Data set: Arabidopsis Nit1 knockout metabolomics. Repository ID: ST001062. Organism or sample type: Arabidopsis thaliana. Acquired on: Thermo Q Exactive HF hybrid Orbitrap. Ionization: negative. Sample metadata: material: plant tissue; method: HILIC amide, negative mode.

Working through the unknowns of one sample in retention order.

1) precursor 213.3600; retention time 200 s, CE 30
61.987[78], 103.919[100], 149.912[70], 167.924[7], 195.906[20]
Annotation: Reads as inorganic or metal-containing ion.

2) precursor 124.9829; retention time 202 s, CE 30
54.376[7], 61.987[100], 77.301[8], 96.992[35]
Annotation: Reads as inorganic or metal-containing ion. This scan alone may not settle the call.

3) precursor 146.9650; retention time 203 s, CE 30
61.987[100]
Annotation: Reads as inorganic or metal-containing ion. This scan alone may not settle the call.
